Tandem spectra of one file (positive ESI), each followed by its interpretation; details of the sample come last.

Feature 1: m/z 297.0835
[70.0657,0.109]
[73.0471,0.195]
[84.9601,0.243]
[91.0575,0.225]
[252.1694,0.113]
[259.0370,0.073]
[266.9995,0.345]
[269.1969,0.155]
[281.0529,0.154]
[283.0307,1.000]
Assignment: Likely iron adduct ion: FeC10H25O4S+. RT = 32 s

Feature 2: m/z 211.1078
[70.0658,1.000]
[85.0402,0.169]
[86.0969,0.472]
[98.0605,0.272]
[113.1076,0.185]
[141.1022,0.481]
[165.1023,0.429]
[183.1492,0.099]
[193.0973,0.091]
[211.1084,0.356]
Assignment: [M+H]+ of C10H14N2O3; a weak lead is Pelopurin A, O=C1C2CCCN2C(=O)C2(O)CCCN12 or something close to it. Class: Carboxylic acids and derivatives. RT = 40 s.
Structure candidates for C10H14N2O3 [M+H]+, most likely first: Pelopurin A, O=C1C2CCCN2C(=O)C2(O)CCCN12 (0.30); CC1=C(C)C(=O)N2CCCC2N(O)C1=O (0.03); C=CCC1C(=O)N2CCCC2C(=O)N1O (0.03); other (0.64)

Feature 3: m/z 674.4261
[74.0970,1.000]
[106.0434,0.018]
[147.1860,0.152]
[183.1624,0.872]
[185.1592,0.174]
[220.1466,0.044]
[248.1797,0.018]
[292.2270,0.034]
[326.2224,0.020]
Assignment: Candidate ion formulas, none certain: C38H60NO9+ (score 0.44, explains 66%). By mass alone: 74.0970 C4H12N+. RT = 41 s

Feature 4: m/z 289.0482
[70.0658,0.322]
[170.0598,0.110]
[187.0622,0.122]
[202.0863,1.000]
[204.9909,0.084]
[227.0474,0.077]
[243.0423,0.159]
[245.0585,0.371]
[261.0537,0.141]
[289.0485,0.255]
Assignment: Neutral losses: CO to 261.0537, CO2 to 245.0585, CH2O2 to 243.0423. RT = 53 s

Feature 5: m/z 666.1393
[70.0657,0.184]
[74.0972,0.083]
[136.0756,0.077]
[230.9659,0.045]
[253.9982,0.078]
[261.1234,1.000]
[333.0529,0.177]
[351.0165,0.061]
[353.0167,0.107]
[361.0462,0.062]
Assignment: By mass alone: 136.0756 C8H10NO+, 70.0657 C4H8N+. Commonly read as 70.0657 (proline immonium), though other structures fit. RT = 60 s

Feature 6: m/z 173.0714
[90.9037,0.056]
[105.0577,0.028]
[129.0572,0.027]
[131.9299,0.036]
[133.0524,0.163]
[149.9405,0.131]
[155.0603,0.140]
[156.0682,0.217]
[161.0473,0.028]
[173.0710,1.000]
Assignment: C10H9N2O+; most likely C10H8N2O as [M+H]+. No structure assigned. RT = 62 s.
Structure candidates for C10H8N2O [M+H]+, most likely first: 4-quinolylaldoxime, ON=Cc1ccnc2ccccc12 (0.18); 1-oxido-2-phenylpyrazin-1-ium, [O-][n+]1ccncc1-c1ccccc1 (0.18); 1-oxido-3-phenylpyrazin-1-ium, [O-][n+]1ccnc(-c2ccccc2)c1 (0.03); other (0.61)

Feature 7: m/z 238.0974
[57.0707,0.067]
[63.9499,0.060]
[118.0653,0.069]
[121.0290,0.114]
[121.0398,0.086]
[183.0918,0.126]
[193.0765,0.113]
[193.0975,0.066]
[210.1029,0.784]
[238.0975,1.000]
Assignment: Assigned ions: 210.1029 C13H12N3+, 193.0765 C13H9N2+, 183.0918 C12H11N2+, 121.0398 C6H5N2O+. Best ion formula, uncertain: C14H12N3O+. RT = 87 s

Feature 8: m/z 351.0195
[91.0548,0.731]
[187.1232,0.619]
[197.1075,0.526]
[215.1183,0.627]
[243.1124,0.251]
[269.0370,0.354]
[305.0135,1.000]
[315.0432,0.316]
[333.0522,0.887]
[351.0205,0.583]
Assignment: Neutral losses: HCl to 315.0432, CH2O2 to 305.0135. By mass alone: 91.0548 C7H7+. Commonly read as 91.0548 (benzyl or tropylium), though other structures fit. RT = 87 s

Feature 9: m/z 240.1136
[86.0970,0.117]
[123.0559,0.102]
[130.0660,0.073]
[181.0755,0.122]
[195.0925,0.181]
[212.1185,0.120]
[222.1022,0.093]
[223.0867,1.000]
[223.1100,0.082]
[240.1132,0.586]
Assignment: Peaks explained: 223.0867 C14H11N2O+, 195.0925 C13H11N2+. C14H14N3O+; most likely C14H13N3O as [M+H]+. No structure assigned. RT = 95 s.
Structure candidates for C14H13N3O [M+H]+, most likely first: NC(=O)CCc1nccc2c1[nH]c1ccccc12 (in silico) (0.18); other (0.82)

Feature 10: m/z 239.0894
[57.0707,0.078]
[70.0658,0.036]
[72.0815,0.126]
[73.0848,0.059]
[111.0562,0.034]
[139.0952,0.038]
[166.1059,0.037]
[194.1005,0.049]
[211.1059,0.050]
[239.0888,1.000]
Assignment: Unassigned. RT = 111 s

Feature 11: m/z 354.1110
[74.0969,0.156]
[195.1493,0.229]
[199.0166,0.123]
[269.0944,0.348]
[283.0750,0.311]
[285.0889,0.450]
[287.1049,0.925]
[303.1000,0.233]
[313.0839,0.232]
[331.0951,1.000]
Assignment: By mass alone: 74.0969 C4H12N+. RT = 120 s

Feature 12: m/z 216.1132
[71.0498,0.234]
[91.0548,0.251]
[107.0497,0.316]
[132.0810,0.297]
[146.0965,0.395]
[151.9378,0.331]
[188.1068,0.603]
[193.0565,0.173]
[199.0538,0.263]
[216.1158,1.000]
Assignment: By mass alone: 146.0965 C10H12N+, 132.0810 C9H10N+, 107.0497 C7H7O+, 91.0548 C7H7+. Commonly read as 91.0548 (benzyl or tropylium), though other structures fit. RT = 121 s

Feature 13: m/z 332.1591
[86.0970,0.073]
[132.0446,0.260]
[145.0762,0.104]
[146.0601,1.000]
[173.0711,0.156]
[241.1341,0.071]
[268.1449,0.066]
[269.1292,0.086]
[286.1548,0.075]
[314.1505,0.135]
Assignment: By mass alone: 145.0762 C9H9N2+, 86.0970 C5H12N+. RT = 126 s

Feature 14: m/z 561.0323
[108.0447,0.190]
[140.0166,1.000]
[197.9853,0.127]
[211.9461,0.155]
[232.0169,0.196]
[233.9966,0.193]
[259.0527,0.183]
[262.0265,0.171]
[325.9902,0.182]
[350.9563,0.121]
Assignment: By mass alone: 108.0447 C6H6NO+. RT = 128 s

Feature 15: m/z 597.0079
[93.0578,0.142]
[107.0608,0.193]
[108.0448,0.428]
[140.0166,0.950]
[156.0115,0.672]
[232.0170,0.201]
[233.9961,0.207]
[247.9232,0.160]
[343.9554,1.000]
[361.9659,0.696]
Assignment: By mass alone: 108.0448 C6H6NO+, 107.0608 C6H7N2+. RT = 131 s

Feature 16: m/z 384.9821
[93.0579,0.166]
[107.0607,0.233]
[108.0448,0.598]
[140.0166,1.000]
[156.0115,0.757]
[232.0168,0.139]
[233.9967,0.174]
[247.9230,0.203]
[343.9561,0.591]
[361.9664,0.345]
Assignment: By mass alone: 108.0448 C6H6NO+, 107.0607 C6H7N2+. RT = 131 s

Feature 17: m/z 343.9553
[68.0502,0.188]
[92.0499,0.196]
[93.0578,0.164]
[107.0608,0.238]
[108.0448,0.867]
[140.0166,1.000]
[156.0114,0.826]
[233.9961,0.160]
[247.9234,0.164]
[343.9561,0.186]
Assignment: By mass alone: 108.0448 C6H6NO+, 107.0608 C6H7N2+, 92.0499 C6H6N+. RT = 132 s

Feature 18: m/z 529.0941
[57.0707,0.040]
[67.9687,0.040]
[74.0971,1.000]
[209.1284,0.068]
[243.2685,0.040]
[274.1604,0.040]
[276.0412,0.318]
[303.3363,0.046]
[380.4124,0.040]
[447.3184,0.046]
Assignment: C20H22N6NaO6S2+; most likely C10H11N3O3S as [2M+Na]+. No structure assigned. Another ion of the same compound would help confirm this. RT = 133 s

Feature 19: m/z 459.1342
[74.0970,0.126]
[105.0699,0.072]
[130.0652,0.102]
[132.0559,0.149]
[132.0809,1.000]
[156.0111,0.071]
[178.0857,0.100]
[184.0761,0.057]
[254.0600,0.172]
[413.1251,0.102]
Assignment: By mass alone: 132.0809 C9H10N+, 132.0559 C7H6N3+, 130.0652 C9H8N+, 105.0699 C8H9+, 74.0970 C4H12N+. RT = 153 s

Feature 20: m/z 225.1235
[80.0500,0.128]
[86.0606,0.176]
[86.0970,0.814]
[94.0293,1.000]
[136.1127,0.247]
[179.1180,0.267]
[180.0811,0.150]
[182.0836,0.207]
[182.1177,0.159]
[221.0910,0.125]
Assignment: Main product ions: 182.1177 C10H16NO2+, 179.1180 C10H15N2O+, 136.1127 C9H14N+, 94.0293 C5H4NO+, 86.0970 C5H12N+, 86.0606 C4H8NO+. C11H17N2O3+; most likely C11H16N2O3 as [M+H]+. No structure assigned. Class: Carboxylic acids and derivatives. RT = 161 s.
Structure candidates for C11H16N2O3 [M+H]+, most likely first: 3-methyl-2-(1H-pyrrole-2-carbonylamino)pentanoic acid, CCC(C)C(NC(=O)c1ccc[nH]1)C(=O)O (0.17); other (0.83)

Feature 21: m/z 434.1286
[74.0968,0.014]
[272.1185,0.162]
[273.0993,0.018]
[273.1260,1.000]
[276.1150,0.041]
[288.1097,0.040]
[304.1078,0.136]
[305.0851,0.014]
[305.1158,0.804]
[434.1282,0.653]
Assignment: Not annotated. RT = 168 s

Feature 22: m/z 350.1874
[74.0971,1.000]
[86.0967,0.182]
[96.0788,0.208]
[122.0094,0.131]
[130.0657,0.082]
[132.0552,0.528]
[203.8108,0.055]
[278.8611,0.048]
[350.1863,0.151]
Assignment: By mass alone: 130.0657 C9H8N+, 86.0967 C5H12N+. Commonly read as 86.0967 (leucine or isoleucine immonium), though other structures fit. RT = 169 s

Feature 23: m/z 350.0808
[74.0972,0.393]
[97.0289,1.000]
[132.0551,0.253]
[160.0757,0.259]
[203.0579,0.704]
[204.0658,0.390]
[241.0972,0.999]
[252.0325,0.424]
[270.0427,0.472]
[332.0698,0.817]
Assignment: Candidate ion formulas, none certain: C15H16N3O5S+ (score 0.85, explains 74%). Top candidate: [M+H]+ of C15H15N3O5S. If C15H16N3O5S+: fragments: 241.0972 C14H13N2O2+, 97.0289 C5H5O2+. Neutral losses: H2O to 332.0698. RT = 173 s

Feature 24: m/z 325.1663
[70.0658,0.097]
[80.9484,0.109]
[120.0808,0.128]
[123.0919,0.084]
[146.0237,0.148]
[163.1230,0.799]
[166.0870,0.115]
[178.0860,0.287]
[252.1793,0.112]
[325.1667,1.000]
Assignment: Fragments: 178.0860 C10H12NO2+, 163.1230 C10H15N2+, 120.0808 C8H10N+. Best ion formula, uncertain: C18H21N4O2+. RT = 177 s

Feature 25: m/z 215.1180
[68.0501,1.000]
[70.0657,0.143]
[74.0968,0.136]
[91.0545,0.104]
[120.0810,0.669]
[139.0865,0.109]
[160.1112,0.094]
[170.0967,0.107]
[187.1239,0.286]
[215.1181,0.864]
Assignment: Fragment formulas: 187.1239 C12H15N2+, 120.0810 C8H10N+, 70.0657 C4H8N+, 68.0501 C4H6N+. Best ion formula, uncertain: C13H15N2O+. RT = 212 s

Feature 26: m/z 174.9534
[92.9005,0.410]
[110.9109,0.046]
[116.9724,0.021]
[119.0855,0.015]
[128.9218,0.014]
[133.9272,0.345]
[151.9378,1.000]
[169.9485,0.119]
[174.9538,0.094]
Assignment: Likely inorganic or metal-containing ion. RT = 251 s

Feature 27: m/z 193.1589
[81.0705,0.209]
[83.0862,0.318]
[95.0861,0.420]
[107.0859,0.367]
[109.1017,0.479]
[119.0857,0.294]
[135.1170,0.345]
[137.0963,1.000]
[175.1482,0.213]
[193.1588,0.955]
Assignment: Main product ions: 137.0963 C9H13O+, 135.1170 C10H15+, 109.1017 C8H13+, 107.0859 C8H11+, 95.0861 C7H11+, 83.0862 C6H11+. C13H21O+; most likely C13H20O as [M+H]+. No structure assigned. RT = 299 s.
Structure candidates for C13H20O [M+H]+, most likely first: beta-ionone, CC(=O)C=CC1=C(C)CCCC1(C)C (0.29); 2-methyl-3-(2,6,6-trimethylcyclohex-2-en-1-yl)prop-2-enal, CC(C=O)=CC1C(C)=CCCC1(C)C (0.04); 3a,6-dimethyl-6a-propan-2-yl-3,4-dihydro-1H-pentalen-2-one, CC1=CCC2(C)CC(=O)CC12C(C)C (0.04); CC(C)=C1CCC2(C)CC(=O)CC12C (0.03); other (0.60)

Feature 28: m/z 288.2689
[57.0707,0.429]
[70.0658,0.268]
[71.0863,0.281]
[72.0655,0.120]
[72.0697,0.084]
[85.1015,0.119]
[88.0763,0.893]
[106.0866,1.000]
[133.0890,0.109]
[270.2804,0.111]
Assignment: By mass alone: 88.0763 C4H10NO+, 85.1015 C6H13+. RT = 304 s

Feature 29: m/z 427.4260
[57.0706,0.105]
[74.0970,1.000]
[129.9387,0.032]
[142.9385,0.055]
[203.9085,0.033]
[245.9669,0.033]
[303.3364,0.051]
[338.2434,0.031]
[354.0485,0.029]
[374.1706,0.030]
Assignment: Candidate ion formulas, none certain: C26H55N2O2+ (score 0.38, explains 33%). By mass alone: 74.0970 C4H12N+. RT = 324 s

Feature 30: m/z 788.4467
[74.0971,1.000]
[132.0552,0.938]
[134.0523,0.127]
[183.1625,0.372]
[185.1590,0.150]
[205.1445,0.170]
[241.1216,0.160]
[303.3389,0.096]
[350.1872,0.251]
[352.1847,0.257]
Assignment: No annotation. RT = 339 s

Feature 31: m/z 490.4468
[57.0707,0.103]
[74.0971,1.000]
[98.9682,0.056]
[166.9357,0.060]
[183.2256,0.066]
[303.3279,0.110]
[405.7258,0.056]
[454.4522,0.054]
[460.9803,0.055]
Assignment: Best ion formula, uncertain: C28H60NO5+. RT = 341 s

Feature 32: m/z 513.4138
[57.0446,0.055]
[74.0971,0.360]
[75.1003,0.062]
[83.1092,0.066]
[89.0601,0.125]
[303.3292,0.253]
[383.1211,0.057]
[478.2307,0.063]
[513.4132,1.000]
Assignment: Best ion formula, uncertain: C28H58NaO6+. Another ion of the same compound would help confirm this. RT = 367 s

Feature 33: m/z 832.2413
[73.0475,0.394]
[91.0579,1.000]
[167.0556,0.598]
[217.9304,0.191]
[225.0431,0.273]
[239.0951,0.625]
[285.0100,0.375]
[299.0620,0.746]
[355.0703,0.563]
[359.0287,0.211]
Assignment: Likely siloxane background ion. RT = 378 s

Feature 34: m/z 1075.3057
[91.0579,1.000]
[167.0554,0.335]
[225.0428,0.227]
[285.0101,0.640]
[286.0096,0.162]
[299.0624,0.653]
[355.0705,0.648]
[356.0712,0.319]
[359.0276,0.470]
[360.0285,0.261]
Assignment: Likely siloxane background ion. RT = 388 s

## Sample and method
Species: Bacillus subtilis
Run details: treatment: sulfamethoxazole
Project: ChemProp2-Xenobiotic Metabolism
Tags: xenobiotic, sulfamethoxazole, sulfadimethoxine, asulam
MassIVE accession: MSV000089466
